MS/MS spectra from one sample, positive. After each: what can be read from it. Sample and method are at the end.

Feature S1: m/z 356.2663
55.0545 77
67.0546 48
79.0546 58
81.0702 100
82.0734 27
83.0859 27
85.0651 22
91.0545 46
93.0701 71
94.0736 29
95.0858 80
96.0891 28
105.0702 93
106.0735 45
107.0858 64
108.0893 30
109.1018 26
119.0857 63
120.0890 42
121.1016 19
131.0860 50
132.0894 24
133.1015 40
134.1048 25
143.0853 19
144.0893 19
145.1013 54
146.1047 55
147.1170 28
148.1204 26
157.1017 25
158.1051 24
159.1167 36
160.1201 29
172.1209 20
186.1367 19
Ion formula C24H35O2+; adduct and structure open. What was isolated is the M+1 isotope of that ion. tR 12.0 min. CE 40.

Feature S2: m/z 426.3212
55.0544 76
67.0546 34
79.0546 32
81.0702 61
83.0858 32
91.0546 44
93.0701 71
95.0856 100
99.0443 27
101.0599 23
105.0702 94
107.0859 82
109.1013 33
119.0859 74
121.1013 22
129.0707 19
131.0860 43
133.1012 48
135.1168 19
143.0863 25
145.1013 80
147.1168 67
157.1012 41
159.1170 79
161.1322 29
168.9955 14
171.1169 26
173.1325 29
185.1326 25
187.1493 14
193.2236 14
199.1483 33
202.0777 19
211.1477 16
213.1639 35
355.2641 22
Best ion formula, uncertain: C24H44NO5+. This spectrum alone may not be enough to confirm it. tR 12.0 min. CE 40.
Peak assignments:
- 55.0544 = C4H7+
- 67.0546 = C5H7+
- 79.0546 = C6H7+
- 81.0702 = C6H9+
- 83.0858 = C6H11+
- 91.0546 = C7H7+
- 93.0701 = C7H9+
- 95.0856 = C7H11+
- 99.0443 = C5H7O2+
- 101.0599 = C5H9O2+
- 105.0702 = C8H9+
- 107.0859 = C8H11+
- 109.1013 = C8H13+
- 119.0859 = C9H11+
- 121.1013 = C9H13+
- 129.0707 = C10H9+
- 131.0860 = C10H11+
- 133.1012 = C10H13+
- 135.1168 = C10H15+
- 143.0863 = C11H11+
- 145.1013 = C11H13+
- 147.1168 = C11H15+
- 157.1012 = C12H13+
- 159.1170 = C12H15+
- 161.1322 = C12H17+
- 171.1169 = C13H15+
- 173.1325 = C13H17+
- 185.1326 = C14H17+
- 187.1493 = C14H19+
- 199.1483 = C15H19+
- 213.1639 = C16H21+
- 355.2641 = C24H35O2+ (loss of H9NO3)
Possible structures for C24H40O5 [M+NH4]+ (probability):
- cholic acid, CC(CCC(=O)O)C1CCC2C3C(O)CC4CC(O)CCC4(C)C3CC(O)C12C 9%
- avicholic acid, CC(CCC(=O)O)C1C(O)CC2C3C(O)CC4CC(O)CCC4(C)C3CCC21C 3%
- none of these 88%

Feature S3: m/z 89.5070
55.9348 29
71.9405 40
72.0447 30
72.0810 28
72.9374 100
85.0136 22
Unassigned. tR 12.6 min. CE 40.

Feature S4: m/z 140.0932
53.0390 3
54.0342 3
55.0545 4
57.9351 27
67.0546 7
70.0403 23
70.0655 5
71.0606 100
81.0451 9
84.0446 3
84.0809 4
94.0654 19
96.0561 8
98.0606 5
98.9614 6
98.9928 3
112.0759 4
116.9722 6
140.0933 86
Tentatively 2-N,2-N-dimethyl-1,3,5-triazine-2,4-diamine, CN(C)c1ncnc(N)n1 or a related isomer (C5H9N5, [M+H]+). tR 11.7 min. CE 40.
Peak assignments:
- 71.0606 = C3H7N2+ (loss of C2H3N3)
- 81.0451 = C4H5N2+ (loss of CH5N3)
- 96.0561 = C4H6N3+ (loss of CH4N2)
- 140.0933 = C5H10N5+ precursor
Possible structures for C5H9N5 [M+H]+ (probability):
- 2-N,2-N-dimethyl-1,3,5-triazine-2,4-diamine, CN(C)c1ncnc(N)n1 38%
- none of these 62%

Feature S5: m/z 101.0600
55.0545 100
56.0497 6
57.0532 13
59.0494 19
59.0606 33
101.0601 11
Ion C5H9O2+, likely [M+H]+ of C5H8O2; structure open. tR 12.5 min. CE 40.
Peak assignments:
- 55.0545 = C4H7+ (loss of CH2O2)
- 59.0494 = C3H7O+ (loss of C2H2O)
- 101.0601 = C5H9O2+ precursor
Possible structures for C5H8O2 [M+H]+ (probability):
- 5-valerolactone, O=C1CCCCO1 16%
- 3,3-Dimethylacrylic acid, CC(C)=CC(=O)O 6%
- 4-pentenoic acid, C=CCCC(=O)O 5%
- Tiglic acid, CC=C(C)C(=O)O 5%
- Gamma-Valerolactone, CC1CCC(=O)O1 3%
- none of these 65%

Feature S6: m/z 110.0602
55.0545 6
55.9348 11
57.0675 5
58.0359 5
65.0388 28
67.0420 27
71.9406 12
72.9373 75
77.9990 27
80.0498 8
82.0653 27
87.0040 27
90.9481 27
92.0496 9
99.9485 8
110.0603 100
Best ion formula, uncertain: C6H8NO+. tR 12.1 min. CE 40.

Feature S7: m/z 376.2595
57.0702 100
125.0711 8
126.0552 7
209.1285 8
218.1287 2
[M+H]+ of C21H33N3O3; best candidate, uncertain: CC(C)(C)C(=O)Nc1cc(NC(=O)C(C)(C)C)cc(NC(=O)C(C)(C)C)c1. tR 12.4 min. CE 40.
Peak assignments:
- 57.0702 = C4H9+
- 125.0711 = C6H9N2O+
- 126.0552 = C6H8NO2+
- 209.1285 = C11H17N2O2+
Possible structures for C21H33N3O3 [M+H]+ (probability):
- CC(C)(C)C(=O)Nc1cc(NC(=O)C(C)(C)C)cc(NC(=O)C(C)(C)C)c1 66%
- CC(C)CC(=O)Nc1cc(NC(=O)C(C)(C)C)cc(NC(=O)C(C)(C)C)c1 7%
- CC(C)(C)C(=O)Nc1cccc(NC(=O)C(C)(C)C)c1NC(=O)C(C)(C)C 3%
- CC(C)(C)C(=O)Nc1ccc(NC(=O)C(C)(C)C)c(NC(=O)C(C)(C)C)c1 3%
- none of these 21%

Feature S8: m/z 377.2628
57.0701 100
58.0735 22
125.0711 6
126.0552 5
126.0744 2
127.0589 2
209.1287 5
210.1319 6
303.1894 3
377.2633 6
[M+H]+ of C21H33N3O3; best candidate, uncertain: CC(C)(C)C(=O)Nc1cc(NC(=O)C(C)(C)C)cc(NC(=O)C(C)(C)C)c1. What was isolated is the M+1 isotope of that ion. tR 12.4 min. CE 40.

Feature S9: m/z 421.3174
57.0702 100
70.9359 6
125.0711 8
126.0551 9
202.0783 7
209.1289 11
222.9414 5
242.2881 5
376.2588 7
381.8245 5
Candidate ion formulas, none certain: C23H41N4O3+ (score 0.62, explains 73%); C22H45O7+ (score 0.11, explains 38%). The first would be C23H40N4O3 as [M+H]+. Assuming C23H41N4O3+: assigned ions: 376.2588 C21H34N3O3+, 209.1289 C11H17N2O2+, 126.0551 C6H8NO2+, 125.0711 C6H9N2O+, 57.0702 C4H9+. tR 12.4 min. CE 40.

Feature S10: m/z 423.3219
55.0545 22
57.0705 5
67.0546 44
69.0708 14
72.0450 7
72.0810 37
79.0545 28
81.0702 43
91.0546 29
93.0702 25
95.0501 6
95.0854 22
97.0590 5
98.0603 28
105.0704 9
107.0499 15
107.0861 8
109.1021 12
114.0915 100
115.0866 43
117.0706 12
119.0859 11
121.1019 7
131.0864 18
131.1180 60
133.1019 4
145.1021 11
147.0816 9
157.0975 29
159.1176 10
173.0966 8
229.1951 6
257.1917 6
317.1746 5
Best ion formula, uncertain: C24H43N2O4+. tR 11.8 min. CE 40.
Peak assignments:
- 55.0545 = C4H7+
- 57.0705 = C4H9+
- 67.0546 = C5H7+
- 69.0708 = C5H9+
- 72.0450 = C3H6NO+
- 72.0810 = C4H10N+
- 79.0545 = C6H7+
- 81.0702 = C6H9+
- 91.0546 = C7H7+
- 93.0702 = C7H9+
- 95.0501 = C6H7O+
- 95.0854 = C7H11+
- 98.0603 = C5H8NO+
- 105.0704 = C8H9+
- 107.0499 = C7H7O+
- 107.0861 = C8H11+
- 109.1021 = C8H13+
- 114.0915 = C6H12NO+
- 115.0866 = C5H11N2O+
- 117.0706 = C9H9+
- 119.0859 = C9H11+
- 121.1019 = C9H13+
- 131.0864 = C10H11+
- 131.1180 = C6H15N2O+
- 133.1019 = C10H13+
- 145.1021 = C11H13+
- 147.0816 = C10H11O+
- 157.0975 = C7H13N2O2+
- 159.1176 = C12H15+
- 173.0966 = C12H13O+
- 229.1951 = C17H25+

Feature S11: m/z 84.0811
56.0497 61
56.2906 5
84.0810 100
Ion formula C5H10N+; adduct and structure open. A better scan would help confirm this. tR 12.2 min. CE 40.
Peak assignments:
- 56.0497 = C3H6N+ (loss of C2H4)
- 84.0810 = C5H10N+ precursor

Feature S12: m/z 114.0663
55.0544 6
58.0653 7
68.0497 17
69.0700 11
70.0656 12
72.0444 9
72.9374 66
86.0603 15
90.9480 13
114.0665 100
Best ion formula, uncertain: C4H8N3O+. The spectrum may be mixed. tR 11.6 min. CE 40.

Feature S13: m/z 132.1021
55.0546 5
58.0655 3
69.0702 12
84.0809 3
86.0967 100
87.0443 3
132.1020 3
Tentatively Isoleucine, CCC(C)C(N)C(=O)O or a related isomer (C6H13NO2, [M+H]+). tR 12.0 min. CE 40.
Peak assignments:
- 55.0546 = C4H7+ (loss of C2H7NO2)
- 69.0702 = C5H9+ (loss of CH5NO2)
- 86.0967 = C5H12N+ (loss of CH2O2)
- 132.1020 = C6H14NO2+ precursor
Possible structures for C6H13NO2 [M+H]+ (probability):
- Isoleucine, CCC(C)C(N)C(=O)O 26%
- Leucine, CC(C)CC(N)C(=O)O 9%
- Norleucine, CCCCC(N)C(=O)O 3%
- none of these 62%

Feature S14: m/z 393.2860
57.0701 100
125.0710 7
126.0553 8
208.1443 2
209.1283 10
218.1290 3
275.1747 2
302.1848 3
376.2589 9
[M+NH4]+ of C21H33N3O3, probably CC(C)(C)C(=O)Nc1cc(NC(=O)C(C)(C)C)cc(NC(=O)C(C)(C)C)c1. tR 12.4 min. CE 40.
Peak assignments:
- 57.0701 = C4H9+ (piece *C(C)(C)C)
- 125.0710 = C6H9N2O+
- 126.0553 = C6H8NO2+
- 209.1283 = C11H17N2O2+
- 376.2589 = C21H34N3O3+ (loss of NH3)
Possible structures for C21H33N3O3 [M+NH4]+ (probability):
- CC(C)(C)C(=O)Nc1cc(NC(=O)C(C)(C)C)cc(NC(=O)C(C)(C)C)c1 70%
- CC(C)(C)C(=O)Nc1cccc(NC(=O)C(C)(C)C)c1NC(=O)C(C)(C)C 4%
- none of these 26%

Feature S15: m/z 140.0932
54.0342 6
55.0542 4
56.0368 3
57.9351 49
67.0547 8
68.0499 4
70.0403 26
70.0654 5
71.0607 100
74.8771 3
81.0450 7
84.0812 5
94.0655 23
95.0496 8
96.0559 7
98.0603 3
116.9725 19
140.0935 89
Tentatively 2-N,2-N-dimethyl-1,3,5-triazine-2,4-diamine, CN(C)c1ncnc(N)n1 or a related isomer (C5H9N5, [M+H]+). The spectrum may be mixed. tR 12.2 min. CE 40.
Peak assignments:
- 54.0342 = C3H4N+ (loss of C2H6N4)
- 71.0607 = C3H7N2+ (loss of C2H3N3)
- 81.0450 = C4H5N2+ (loss of CH5N3)
- 96.0559 = C4H6N3+ (loss of CH4N2)
- 140.0935 = C5H10N5+ precursor
Possible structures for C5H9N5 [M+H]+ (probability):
- 2-N,2-N-dimethyl-1,3,5-triazine-2,4-diamine, CN(C)c1ncnc(N)n1 38%
- none of these 62%

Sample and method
Organism: Homo sapiens
Instrument: Thermo Fusion Tribrid Orbitrap
Extract: 80% methanol with 0.1% formic acid
Material: feces
Sample metadata: chromatography: Reversed phase; BEH C18 column (2.1 × 100 mm, 1.7 µm particle size; ); treatment: defined diet
Title: Global profiling for human feces
